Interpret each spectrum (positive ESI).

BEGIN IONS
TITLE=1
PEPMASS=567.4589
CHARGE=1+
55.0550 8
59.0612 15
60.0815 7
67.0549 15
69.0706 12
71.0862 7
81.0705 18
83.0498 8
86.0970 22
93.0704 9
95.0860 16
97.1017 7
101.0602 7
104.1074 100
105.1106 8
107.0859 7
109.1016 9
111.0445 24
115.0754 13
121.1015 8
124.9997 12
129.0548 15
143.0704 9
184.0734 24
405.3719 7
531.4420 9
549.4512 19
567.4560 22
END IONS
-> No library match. Formula: undetermined. Losses from the precursor: H2O to 549.4512. Low-mass fragments fit 121.1015 C9H13+, 109.1016 C8H13+, 107.0859 C8H11+, 104.1074 C5H14NO+, 97.1017 C7H13+, 95.0860 C7H11+, 93.0704 C7H9+, 86.0970 C5H12N+, 83.0498 C5H7O+, 81.0705 C6H9+, 71.0862 C5H11+, 69.0706 C5H9+, 67.0549 C5H7+, 60.0815 C3H10N+, 59.0612 C2H7N2+, 55.0550 C4H7+. Often a marker: 104.1074 (choline); isomers are possible. It comes off at 4.6 min.

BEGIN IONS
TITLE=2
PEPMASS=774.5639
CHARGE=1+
59.0610 2
60.0814 3
71.0733 2
86.0969 17 C5H12N+
125.0000 11 C2H6O4P+
184.0732 100
185.0777 4
742.5358 7 C41H77NO8P+ (loss of CH4O)
743.5388 1
774.5611 9 C42H81NO9P+ precursor
END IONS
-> Likely formula C42H80NO9P ([M+H]+, ion C42H81NO9P+). Likely class: Glycerophospholipids. Confidence 0.87. It comes off at 5.2 min.

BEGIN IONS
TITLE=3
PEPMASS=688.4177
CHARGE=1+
60.0815 4
86.0971 24 C5H12N+
91.0579 1
91.9296 1
125.0000 11
146.9816 2
184.0735 100
185.0773 4
493.2331 1
505.3492 4
629.3477 4
688.4171 24 C33H64NNaO10P+ precursor
END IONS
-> Ion formula probably C33H64NNaO10P+. Likely class: Glycerophospholipids. Confidence 0.65. It comes off at 1.8 min.

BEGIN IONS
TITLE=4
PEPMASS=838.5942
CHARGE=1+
59.0611 2
60.0816 3
71.0736 1
86.0970 19 C5H12N+
87.1002 1
104.1074 2
125.0000 11
184.0733 100
185.0768 5
780.5442 1
806.5660 6 C44H82NNaO8P+ (loss of CH4O)
807.5744 2
END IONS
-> Ion formula probably C45H86NNaO9P+. Another ion of the same compound would help confirm this. Confidence 0.73. It comes off at 6.1 min.

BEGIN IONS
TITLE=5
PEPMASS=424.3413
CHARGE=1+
59.0612 13
67.0550 15 C5H7+
69.0707 8 C5H9+
71.0499 35 C4H7O+
74.0972 13 C4H12N+
79.0550 9 C6H7+
81.0704 17 C6H9+
83.0862 7 C6H11+
88.1127 100 C5H14N+
89.0604 14
93.0704 11 C7H9+
97.0652 15 C6H9O+
107.0860 3
113.0601 7 C6H9O2+
117.0701 6 C9H9+
123.1171 10 C9H15+
129.0701 3
133.0862 7
143.0858 4
145.0858 26 C7H13O3+
155.1433 4
167.1430 15 C11H19O+
184.0737 9
239.1496 6
241.1963 6
283.2071 9
315.2320 34
347.2588 6 C22H35O3+ (loss of C3H11NO)
END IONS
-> Ion formula probably C25H46NO4+. Confidence 0.55. It comes off at 1.8 min.

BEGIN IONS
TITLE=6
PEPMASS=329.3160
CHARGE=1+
57.0707 7 C4H9+
59.0612 3
67.0549 3
69.0706 1
71.0501 1
71.0864 6 C5H11+
74.0972 1
81.0706 4
85.1018 4
91.0549 1
95.0860 5 C7H11+
97.1018 1
101.0603 1
105.0704 1
109.1017 3
123.1175 1
211.2052 2
230.2481 4 C14H32NO+ (loss of C5H9NO)
231.2514 1
268.2633 100 C17H34NO+ (loss of C2H7NO)
269.2670 13
329.3168 25 C19H41N2O2+ precursor
END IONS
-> [M+H]+ of C19H40N2O2; probably N,N-dimethyl-3-(tetradecanoylamino)propan-1-amine oxide, CCCCCCCCCCCCCC(=O)NCCC[N+](C)(C)[O-] or a near isomer. Confidence 0.71. It comes off at 1.2 min.
Structure candidates for C19H40N2O2 [M+H]+, most likely first: N,N-dimethyl-3-(tetradecanoylamino)propan-1-amine oxide, CCCCCCCCCCCCCC(=O)NCCC[N+](C)(C)[O-] (71%); something else (29%)

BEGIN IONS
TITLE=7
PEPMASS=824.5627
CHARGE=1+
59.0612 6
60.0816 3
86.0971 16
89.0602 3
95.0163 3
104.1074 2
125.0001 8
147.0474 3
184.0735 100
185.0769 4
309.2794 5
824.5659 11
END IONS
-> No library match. Formula: undetermined. Low-mass fragments fit 86.0971 C5H12N+, 59.0612 C2H7N2+. It comes off at 2.2 min.

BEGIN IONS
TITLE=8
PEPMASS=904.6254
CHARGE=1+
71.0736 2
86.0970 19 C5H12N+
87.1004 1
88.1127 5 C5H14N+
89.0602 2
95.0162 2
98.9844 1
104.1072 2
125.0000 11 C2H6O4P+
147.0470 2
184.0733 100
185.0768 5
662.4344 1
754.4943 2
END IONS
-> Ion formula probably C48H91NO12P+. Confidence 0.73. It comes off at 3.7 min.

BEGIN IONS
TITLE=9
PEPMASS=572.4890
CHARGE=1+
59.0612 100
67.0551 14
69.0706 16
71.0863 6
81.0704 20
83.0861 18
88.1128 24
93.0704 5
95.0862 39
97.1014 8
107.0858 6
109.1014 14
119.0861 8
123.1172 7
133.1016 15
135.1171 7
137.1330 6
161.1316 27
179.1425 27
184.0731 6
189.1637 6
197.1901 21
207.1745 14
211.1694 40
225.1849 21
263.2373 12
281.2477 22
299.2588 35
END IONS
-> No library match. Formula: undetermined. Low-mass fragments fit 137.1330 C10H17+, 135.1171 C10H15+, 133.1016 C10H13+, 123.1172 C9H15+, 119.0861 C9H11+, 109.1014 C8H13+, 107.0858 C8H11+, 97.1014 C7H13+, 95.0862 C7H11+, 93.0704 C7H9+, 88.1128 C5H14N+, 83.0861 C6H11+, 81.0704 C6H9+, 71.0863 C5H11+, 69.0706 C5H9+, 67.0551 C5H7+, 59.0612 C2H7N2+. It comes off at 3.4 min.

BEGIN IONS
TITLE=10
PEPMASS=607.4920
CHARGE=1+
57.0707 13 C4H9+
59.0612 47
67.0550 34 C5H7+
69.0705 28 C5H9+
79.0548 30 C6H7+
81.0343 10 C5H5O+
81.0706 49 C6H9+
83.0493 10 C5H7O+
83.0862 13 C6H11+
91.0548 15 C7H7+
93.0703 13 C7H9+
95.0496 15 C6H7O+
95.0860 27 C7H11+
105.0703 11 C8H9+
107.0860 12 C8H11+
109.1015 14 C8H13+
119.0857 8 C9H11+
121.1009 8 C9H13+
135.1171 9 C10H15+
151.1118 29 C10H15O+
277.2159 100 C18H29O2+
313.2744 38 C19H37O3+
351.2534 13 C21H35O4+
499.3786 8
562.4546 13
589.4831 59 C37H65O5+ (loss of H2O)
590.4847 35
607.4882 12 C37H67O6+ precursor
END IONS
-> Ion formula probably C37H67O6+. It comes off at 6.5 min.

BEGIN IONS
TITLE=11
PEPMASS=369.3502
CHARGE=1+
57.0707 25 C4H9+
60.0452 84
67.0549 11 C5H7+
69.0706 14 C5H9+
71.0862 26 C5H11+
81.0705 35 C6H9+
83.0859 12 C6H11+
85.1016 8 C6H13+
93.0703 9 C7H9+
95.0860 37 C7H11+
97.1016 13 C7H13+
105.0701 8 C8H9+
107.0859 16 C8H11+
109.1016 33 C8H13+
119.0855 12 C9H11+
121.1015 13 C9H13+
123.1170 12 C9H15+
133.1012 8 C10H13+
135.1169 29 C10H15+
147.1168 41 C11H15+
149.1325 21 C11H17+
161.1324 39 C12H17+
163.1481 9 C12H19+
175.1486 14 C13H19+
189.1640 7 C14H21+
215.1796 8 C16H23+
259.2413 9 C19H31+
369.3499 100 C27H45+ precursor
END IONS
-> The ion is C27H45+. Likely class: Steroids and steroid derivatives. Confidence 1.00. It comes off at 7.4 min.

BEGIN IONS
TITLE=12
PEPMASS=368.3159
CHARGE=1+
50.0436 1
57.0707 3
59.0611 11
67.0552 2
68.0969 2
70.0658 91 C4H8N+
71.0863 4 C5H11+
81.0705 3
88.1128 13 C5H14N+
89.1156 2
95.0860 4
97.1017 2
107.0854 2
109.1016 2
130.0864 100 C6H12NO2+
145.1009 2
205.1637 2
264.9892 4
308.2975 3
324.0014 19
368.3158 30 C22H42NO3+ precursor
END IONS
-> Ion formula probably C22H42NO3+. May be an in-source fragment. Confidence 0.87. It comes off at 3.0 min.

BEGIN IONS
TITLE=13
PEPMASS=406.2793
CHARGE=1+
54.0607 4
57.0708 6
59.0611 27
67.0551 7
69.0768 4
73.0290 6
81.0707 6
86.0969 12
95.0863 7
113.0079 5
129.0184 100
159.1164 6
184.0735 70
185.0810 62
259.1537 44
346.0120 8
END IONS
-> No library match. Formula: undetermined. Low-mass fragments fit 95.0863 C7H11+, 86.0969 C5H12N+, 81.0707 C6H9+, 73.0290 C3H5O2+, 67.0551 C5H7+, 59.0611 C2H7N2+, 57.0708 C4H9+. It comes off at 5.4 min.

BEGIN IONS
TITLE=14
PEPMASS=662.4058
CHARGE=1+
59.0611 1
60.0816 3
86.0970 20 C5H12N+
87.1003 1
89.0602 2
104.1075 3
125.0000 12 C2H6O4P+
184.0734 100
185.0771 8
662.4080 16 C33H61NO10P+ precursor
END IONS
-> Ion formula probably C33H61NO10P+. It comes off at 1.7 min.

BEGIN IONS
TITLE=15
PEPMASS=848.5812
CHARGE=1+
59.0611 2
60.0816 3
67.0548 2
71.0736 3
86.0970 30 C5H12N+
87.1002 1
104.1072 1
124.9999 10 C2H6O4P+
146.9816 12
184.0733 100
185.0769 5
186.0772 1
665.5106 18
666.5130 6
789.5005 9
790.5087 2
812.5706 1
848.5779 19 C48H83NO9P+ precursor
END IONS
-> Likely formula C48H82NO9P ([M+H]+, ion C48H83NO9P+). A better scan would help confirm this. Confidence 0.86. It comes off at 5.3 min.

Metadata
Sample origin: Homo sapiens
Preparation in this study: Plasma lipids extracted with chloroform/methanol (2:1); Ultimate 3000 LC with X-select CSH C18 column, Q-Exactive in data-dependent mode, ESI+ and ESI-; pooled plasma QC.
Study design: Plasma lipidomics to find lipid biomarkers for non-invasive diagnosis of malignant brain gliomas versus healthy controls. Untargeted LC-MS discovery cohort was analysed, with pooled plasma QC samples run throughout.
Material: plasma
Extract: chloroform/methanol (2:1)
Project: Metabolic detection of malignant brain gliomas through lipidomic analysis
